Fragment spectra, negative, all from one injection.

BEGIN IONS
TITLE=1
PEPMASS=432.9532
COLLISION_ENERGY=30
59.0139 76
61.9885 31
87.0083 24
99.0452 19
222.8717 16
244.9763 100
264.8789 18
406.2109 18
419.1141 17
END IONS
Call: Reads as inorganic or metal-containing ion. A better scan would help confirm this. Confidence 0.78. The spectrum may be mixed. Eluted at 19.7 min.

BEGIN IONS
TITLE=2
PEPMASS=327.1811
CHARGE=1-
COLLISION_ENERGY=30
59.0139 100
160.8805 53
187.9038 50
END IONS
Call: Best ion formula, uncertain: C17H27O6-. The spectrum may be mixed. Eluted at 19.7 min.

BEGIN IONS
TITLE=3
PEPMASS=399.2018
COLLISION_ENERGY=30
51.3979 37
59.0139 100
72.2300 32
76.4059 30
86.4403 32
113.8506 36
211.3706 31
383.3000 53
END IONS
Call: Best ion formula, uncertain: C20H31O8-. Some main peaks are unassigned, so the spectrum may be mixed. The spectrum may be mixed. Eluted at 19.7 min.

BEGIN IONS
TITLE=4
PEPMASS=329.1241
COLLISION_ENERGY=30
57.0346 33 C3H5O-
59.0138 100 C2H3O2-
185.7789 40
188.0857 31
END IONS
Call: Best ion formula, uncertain: C15H21O8-. Confidence 0.54. The spectrum may be mixed. Eluted at 19.7 min.

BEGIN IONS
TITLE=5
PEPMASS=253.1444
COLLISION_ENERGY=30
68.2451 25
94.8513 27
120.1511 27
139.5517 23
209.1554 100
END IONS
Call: The ion is C14H21O4-. A better scan would help confirm this. The spectrum may be mixed. Eluted at 19.7 min.

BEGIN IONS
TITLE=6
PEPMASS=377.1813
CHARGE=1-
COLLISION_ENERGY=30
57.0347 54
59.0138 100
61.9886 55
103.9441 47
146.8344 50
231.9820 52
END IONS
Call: Best ion formula, uncertain: C17H29O9-. A better scan would help confirm this. Some main peaks are unassigned, so the spectrum may be mixed. The spectrum may be mixed. Eluted at 19.7 min.

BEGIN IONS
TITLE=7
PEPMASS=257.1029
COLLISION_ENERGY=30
61.9589 43
73.0294 52 C3H5O2-
83.0502 50 C5H7O-
153.0923 66 C9H13O2-
200.9836 51
249.9026 40
257.1054 100 precursor
END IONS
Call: Best ion formula, uncertain: C12H17O6-. Confidence 0.65. The spectrum may be mixed. Eluted at 19.7 min.
Structure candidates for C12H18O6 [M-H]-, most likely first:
  CC1(C)C(O)C1(O)C1OC(=O)C2(O)C(C)(C)C12O (8%)
  dipropanoyl hexanedioate, CCC(=O)OC(=O)CCCCC(=O)OC(=O)CC (3%)
  other (89%)

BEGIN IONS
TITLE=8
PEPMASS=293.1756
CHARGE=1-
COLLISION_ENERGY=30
66.5045 14
102.2358 22
193.1593 100 C13H21O-
213.5775 16
249.1868 60 C16H25O2- loss of CO2
293.1757 43 precursor
END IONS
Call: Ion C17H25O4-, likely [M-H]- of C17H26O4; structure open. A better scan would help confirm this. Confidence 0.82. Eluted at 19.7 min.

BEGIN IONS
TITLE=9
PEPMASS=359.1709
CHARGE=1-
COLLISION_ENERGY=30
59.0138 100 C2H3O2-
59.1218 16
97.6036 14
135.9322 15
137.5777 13
140.6291 14
END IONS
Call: The ion is C17H27O8-. A better scan would help confirm this. Confidence 0.95. Eluted at 19.7 min.

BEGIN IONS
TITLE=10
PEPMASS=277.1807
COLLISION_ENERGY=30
59.0138 26 C2H3O2-
108.1245 14
277.1816 100 precursor
END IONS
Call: Best ion formula, uncertain: C17H25O3-. A better scan would help confirm this. Confidence 0.87. Eluted at 19.7 min.

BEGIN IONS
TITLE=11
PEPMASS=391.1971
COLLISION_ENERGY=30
57.1206 7
57.1371 7
59.0138 100 C2H3O2-
60.3292 6
64.0092 7
66.7455 8
73.7513 7
101.3581 7
117.9170 7
259.5551 7
END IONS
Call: Best ion formula, uncertain: C18H31O9-. Confidence 0.54. The spectrum may be mixed. Eluted at 19.7 min.

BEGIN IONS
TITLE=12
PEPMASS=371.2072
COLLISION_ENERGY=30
51.0283 22
59.0138 100 C2H3O2-
92.8571 21
284.2416 29
END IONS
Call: Best ion formula, uncertain: C19H31O7-. Confidence 0.90. The spectrum may be mixed. Eluted at 19.7 min.

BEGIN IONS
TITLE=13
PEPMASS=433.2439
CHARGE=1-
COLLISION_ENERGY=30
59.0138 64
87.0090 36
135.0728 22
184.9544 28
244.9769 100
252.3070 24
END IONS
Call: The ion is C21H37O9-. Another ion of the same compound would help confirm this. Some main peaks are unassigned, so the spectrum may be mixed. The spectrum may be mixed. Eluted at 19.7 min.

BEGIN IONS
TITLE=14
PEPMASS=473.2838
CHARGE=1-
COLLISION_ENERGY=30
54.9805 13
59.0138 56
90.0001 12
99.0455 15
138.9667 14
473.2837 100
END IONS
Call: No formula scored well. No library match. The spectrum may be mixed. Eluted at 19.7 min.

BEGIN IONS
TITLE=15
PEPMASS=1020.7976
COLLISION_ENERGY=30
191.8392 9
267.2347 19
269.2489 37 C17H33O2-
279.2338 50 C18H31O2-
281.2492 44 C18H33O2-
295.2663 16
305.2482 100 C20H33O2-
310.9606 11
593.8845 9
1020.8047 60 precursor
END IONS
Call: [M-H]- of C60H112NO9P; a weak lead is CCC=CCC=CCC=CCCCCCCCCCC(=O)OC(COC(=O)CCCCCCCCCCCCCCCC)COP(=O)(O)OCCNC(=O)CCCCCCCCCCCCCCCCC or something close to it. Confidence 0.50. Eluted at 19.7 min.
Structure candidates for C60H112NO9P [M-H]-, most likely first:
  CCC=CCC=CCC=CCCCCCCCCCC(=O)OC(COC(=O)CCCCCCCCCCCCCCCC)COP(=O)(O)OCCNC(=O)CCCCCCCCCCCCCCCCC (16%)
  CCCCCC=CCC=CCC=CCCCCCCC(=O)OCC(COP(=O)(O)OCCNC(=O)CCCCCCCCCCCCCCCCC)OC(=O)CCCCCCCCCCCCCCCC (9%)
  other (75%)

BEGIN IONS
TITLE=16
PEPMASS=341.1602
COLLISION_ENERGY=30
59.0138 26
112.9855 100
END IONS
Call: Best ion formula, uncertain: C17H25O7-. A better scan would help confirm this. Some main peaks are unassigned, so the spectrum may be mixed. The spectrum may be mixed. Eluted at 19.7 min.

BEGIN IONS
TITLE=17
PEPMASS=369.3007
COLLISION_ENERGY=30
59.0138 100 C2H3O2-
66.8857 41
95.0048 45
99.0088 79 C4H3O3-
107.0512 48 C7H7O-
141.0178 49
202.0535 45
END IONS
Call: The ion is C22H41O4-. A better scan would help confirm this. Confidence 0.95. The spectrum may be mixed. Eluted at 19.7 min.

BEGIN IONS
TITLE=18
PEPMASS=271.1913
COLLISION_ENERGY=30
59.0138 86 C2H3O2-
93.8557 47
271.1930 100 precursor
END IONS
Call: The ion is C15H27O4-. A better scan would help confirm this. Confidence 0.98. The spectrum may be mixed. Eluted at 19.7 min.

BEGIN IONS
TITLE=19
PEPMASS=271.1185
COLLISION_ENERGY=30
59.0140 28 C2H3O2-
78.8850 21
87.0088 33 C3H3O3-
108.8868 20
154.0215 22
227.1289 21 C12H19O4- loss of CO2
271.1194 100 precursor
END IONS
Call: The ion is C13H19O6-. A better scan would help confirm this. Confidence 0.97. Eluted at 19.7 min.

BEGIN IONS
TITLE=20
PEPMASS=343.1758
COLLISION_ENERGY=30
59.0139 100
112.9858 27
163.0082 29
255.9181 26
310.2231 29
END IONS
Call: The ion is C17H27O7-. Some main peaks are unassigned, so the spectrum may be mixed. The spectrum may be mixed. Eluted at 19.7 min.

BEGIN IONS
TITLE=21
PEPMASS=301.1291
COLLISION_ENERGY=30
59.0137 100 C2H3O2-
113.0611 23 C6H9O2-
121.0293 67 C7H5O2-
255.7134 24
257.8918 26
END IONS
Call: Best ion formula, uncertain: C14H21O7-. Confidence 0.72. The spectrum may be mixed. Eluted at 19.7 min.

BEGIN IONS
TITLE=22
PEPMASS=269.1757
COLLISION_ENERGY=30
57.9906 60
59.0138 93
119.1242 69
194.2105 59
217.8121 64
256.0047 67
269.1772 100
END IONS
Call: Best ion formula, uncertain: C15H25O4-. A better scan would help confirm this. The spectrum may be mixed. Eluted at 19.7 min.

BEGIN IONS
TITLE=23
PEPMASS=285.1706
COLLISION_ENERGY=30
59.0138 100 C2H3O2-
79.9857 15
87.0309 18
121.0296 90 C7H5O2-
203.0334 18
END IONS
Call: Best ion formula, uncertain: C15H25O5-. Confidence 0.84. The spectrum may be mixed. Eluted at 19.7 min.

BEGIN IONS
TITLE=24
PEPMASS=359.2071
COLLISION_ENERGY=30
59.0138 100 C2H3O2-
71.2090 19
79.8320 16
87.0088 18 C3H3O3-
116.6122 17
129.4551 16
224.3604 16
274.6612 19
END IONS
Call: The ion is C18H31O7-. Confidence 0.98. The spectrum may be mixed. Eluted at 19.7 min.

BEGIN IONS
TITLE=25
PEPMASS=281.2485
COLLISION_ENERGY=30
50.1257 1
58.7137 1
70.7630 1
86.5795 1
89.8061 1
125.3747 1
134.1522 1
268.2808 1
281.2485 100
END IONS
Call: Best ion formula, uncertain: C18H33O2-. A better scan would help confirm this. Eluted at 19.7 min.

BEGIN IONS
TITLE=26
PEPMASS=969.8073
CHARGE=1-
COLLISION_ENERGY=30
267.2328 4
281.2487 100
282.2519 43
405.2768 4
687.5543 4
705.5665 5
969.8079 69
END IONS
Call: Tentatively the lipid PE 52:1 (C57H112NO8P, [M-H]-). What was isolated is the M+1 isotope of that ion. Confidence 0.67. Eluted at 19.8 min.

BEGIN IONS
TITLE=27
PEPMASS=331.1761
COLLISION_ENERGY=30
59.0139 100 C2H3O2-
63.0796 10
87.0088 12 C3H3O3-
102.1147 9
153.8615 9
271.1203 14
280.2435 11
310.6732 10
331.1771 20 precursor
END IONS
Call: Best ion formula, uncertain: C16H27O7-. A better scan would help confirm this. Confidence 0.83. The spectrum may be mixed. Eluted at 19.8 min.

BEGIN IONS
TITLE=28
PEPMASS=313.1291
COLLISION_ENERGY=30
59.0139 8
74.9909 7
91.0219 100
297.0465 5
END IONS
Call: Best ion formula, uncertain: C15H21O7-. Another ion of the same compound would help confirm this. Some main peaks are unassigned, so the spectrum may be mixed. The spectrum may be mixed. Eluted at 19.8 min.

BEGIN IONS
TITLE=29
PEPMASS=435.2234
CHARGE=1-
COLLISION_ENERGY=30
59.0139 75 C2H3O2-
106.8802 54
125.4737 46
185.6765 53
255.2327 100 C16H31O2-
END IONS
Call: Best ion formula, uncertain: C20H35O10-. A better scan would help confirm this. Confidence 0.83. Eluted at 19.8 min.

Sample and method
Mass spectrometer: Thermo Orbitrap ID-X Tribrid
Study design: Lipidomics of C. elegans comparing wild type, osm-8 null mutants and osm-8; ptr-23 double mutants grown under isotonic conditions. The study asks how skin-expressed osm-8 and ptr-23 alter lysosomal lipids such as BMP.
Run type: pooled QC
Method: negative mode lipidomics, C18
Run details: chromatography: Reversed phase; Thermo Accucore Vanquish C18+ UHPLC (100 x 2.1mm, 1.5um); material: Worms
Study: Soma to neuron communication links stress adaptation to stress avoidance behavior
